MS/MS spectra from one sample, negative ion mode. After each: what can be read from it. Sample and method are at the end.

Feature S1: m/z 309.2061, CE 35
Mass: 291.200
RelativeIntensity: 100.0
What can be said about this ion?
Best ion formula, uncertain: C18H29O4-. A better scan would help confirm this. Elutes at 2240 s.

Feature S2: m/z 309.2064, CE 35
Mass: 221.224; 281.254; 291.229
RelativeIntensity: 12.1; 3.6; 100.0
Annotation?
Best ion formula, uncertain: C18H29O4-. A better scan would help confirm this. Some main peaks are unassigned, so the spectrum may be mixed. Elutes at 2233 s.

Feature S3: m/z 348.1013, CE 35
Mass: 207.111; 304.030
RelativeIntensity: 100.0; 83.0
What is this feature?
Best ion formula, uncertain: C16H18N3O4S-. A better scan would help confirm this. Some main peaks are unassigned, so the spectrum may be mixed. Elutes at 2248 s.

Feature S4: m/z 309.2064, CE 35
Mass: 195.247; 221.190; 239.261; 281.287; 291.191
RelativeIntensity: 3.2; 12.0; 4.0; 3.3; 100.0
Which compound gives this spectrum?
Best ion formula, uncertain: C18H29O4-. Some main peaks are unassigned, so the spectrum may be mixed. Elutes at 2235 s.

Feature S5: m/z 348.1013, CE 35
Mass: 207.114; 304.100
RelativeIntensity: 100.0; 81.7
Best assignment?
[M-H]- of C16H19N3O4S; a weak lead is Ampicillin, CC1(C)SC2C(NC(=O)C(N)c3ccccc3)C(=O)N2C1C(=O)O or something close to it. A better scan would help confirm this. Elutes at 2186 s.
Possible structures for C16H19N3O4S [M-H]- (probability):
Ampicillin, CC1(C)SC2C(NC(=O)C(N)c3ccccc3)C(=O)N2C1C(=O)O, p=68%
Penicillin T, CC1(C)SC2C(NC(=O)Cc3ccc(N)cc3)C(=O)N2C1C(=O)O, p=3%
none of these, p=29%

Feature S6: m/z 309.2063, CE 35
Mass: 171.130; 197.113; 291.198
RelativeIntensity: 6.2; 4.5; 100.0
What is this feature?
Losses from the precursor: H2O to 291.198. Best ion formula, uncertain: C18H29O4-. Elutes at 2252 s.

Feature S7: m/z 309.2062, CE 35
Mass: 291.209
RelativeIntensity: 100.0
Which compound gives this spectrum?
Best ion formula, uncertain: C18H29O4-. A better scan would help confirm this. Some main peaks are unassigned, so the spectrum may be mixed. Elutes at 2248 s.

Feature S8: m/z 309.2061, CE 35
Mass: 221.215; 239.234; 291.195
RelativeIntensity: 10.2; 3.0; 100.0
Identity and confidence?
Losses from the precursor: H2O to 291.195. Best ion formula, uncertain: C18H29O4-. A better scan would help confirm this. Elutes at 2236 s.

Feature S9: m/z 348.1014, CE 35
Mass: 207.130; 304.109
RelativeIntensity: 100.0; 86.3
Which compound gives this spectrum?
Losses from the precursor: CO2 to 304.109. Best ion formula, uncertain: C16H18N3O4S-. A better scan would help confirm this. Some main peaks are unassigned, so the spectrum may be mixed. Elutes at 2188 s.

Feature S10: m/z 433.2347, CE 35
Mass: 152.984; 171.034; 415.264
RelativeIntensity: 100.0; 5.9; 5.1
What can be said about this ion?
Best ion formula, uncertain: C21H38O7P-. A better scan would help confirm this. Elutes at 2177 s.

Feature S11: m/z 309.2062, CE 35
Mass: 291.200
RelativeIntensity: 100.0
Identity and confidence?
Best ion formula, uncertain: C18H29O4-. A better scan would help confirm this. Elutes at 2250 s.

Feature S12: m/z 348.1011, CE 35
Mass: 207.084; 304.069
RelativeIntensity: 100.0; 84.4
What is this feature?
[M-H]- of C16H19N3O4S; a weak lead is Ampicillin, CC1(C)SC2C(NC(=O)C(N)c3ccccc3)C(=O)N2C1C(=O)O or something close to it. A better scan would help confirm this. Elutes at 2245 s.
Possible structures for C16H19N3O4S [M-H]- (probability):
Ampicillin, CC1(C)SC2C(NC(=O)C(N)c3ccccc3)C(=O)N2C1C(=O)O, p=68%
Penicillin T, CC1(C)SC2C(NC(=O)Cc3ccc(N)cc3)C(=O)N2C1C(=O)O, p=3%
none of these, p=29%

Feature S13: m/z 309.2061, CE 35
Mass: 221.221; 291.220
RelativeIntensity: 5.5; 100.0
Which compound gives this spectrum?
Best ion formula, uncertain: C18H29O4-. A better scan would help confirm this. Some main peaks are unassigned, so the spectrum may be mixed. Elutes at 2238 s.

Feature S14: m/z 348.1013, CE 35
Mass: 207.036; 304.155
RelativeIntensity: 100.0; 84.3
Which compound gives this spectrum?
[M-H]- of C16H19N3O4S; a weak lead is Ampicillin, CC1(C)SC2C(NC(=O)C(N)c3ccccc3)C(=O)N2C1C(=O)O or something close to it. A better scan would help confirm this. Elutes at 2251 s.
Possible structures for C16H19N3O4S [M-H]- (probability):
Ampicillin, CC1(C)SC2C(NC(=O)C(N)c3ccccc3)C(=O)N2C1C(=O)O, p=68%
Penicillin T, CC1(C)SC2C(NC(=O)Cc3ccc(N)cc3)C(=O)N2C1C(=O)O, p=3%
none of these, p=29%

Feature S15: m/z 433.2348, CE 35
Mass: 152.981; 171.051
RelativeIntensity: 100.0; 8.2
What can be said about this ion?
Best ion formula, uncertain: C21H38O7P-. A better scan would help confirm this. Some main peaks are unassigned, so the spectrum may be mixed. Elutes at 2179 s.

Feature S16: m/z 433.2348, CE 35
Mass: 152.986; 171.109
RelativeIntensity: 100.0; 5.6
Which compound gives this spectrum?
Best ion formula, uncertain: C21H38O7P-. A better scan would help confirm this. Some main peaks are unassigned, so the spectrum may be mixed. Elutes at 2180 s.

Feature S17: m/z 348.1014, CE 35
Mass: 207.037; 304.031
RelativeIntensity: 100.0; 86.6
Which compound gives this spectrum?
[M-H]- of C16H19N3O4S; a weak lead is Ampicillin, CC1(C)SC2C(NC(=O)C(N)c3ccccc3)C(=O)N2C1C(=O)O or something close to it. A better scan would help confirm this. Elutes at 2247 s.
Possible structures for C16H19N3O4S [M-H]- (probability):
Ampicillin, CC1(C)SC2C(NC(=O)C(N)c3ccccc3)C(=O)N2C1C(=O)O, p=68%
Penicillin T, CC1(C)SC2C(NC(=O)Cc3ccc(N)cc3)C(=O)N2C1C(=O)O, p=3%
none of these, p=29%

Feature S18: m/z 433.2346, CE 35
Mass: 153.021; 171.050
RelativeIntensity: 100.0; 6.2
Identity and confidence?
Best ion formula, uncertain: C21H38O7P-. A better scan would help confirm this. Some main peaks are unassigned, so the spectrum may be mixed. Elutes at 2195 s.

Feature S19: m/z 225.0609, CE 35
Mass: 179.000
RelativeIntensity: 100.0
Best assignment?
Best ion formula, uncertain: C7H13O8-. Some main peaks are unassigned, so the spectrum may be mixed. Elutes at 2194 s.

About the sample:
Listed for the study as a whole: Jatropha curcas, blank sample
MS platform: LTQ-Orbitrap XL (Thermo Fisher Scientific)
This injection: organism: Jatropha curcas; tissue: fruit; dev stage: stage 2; isolate: KDRI2022_SE15_JC0002
Project: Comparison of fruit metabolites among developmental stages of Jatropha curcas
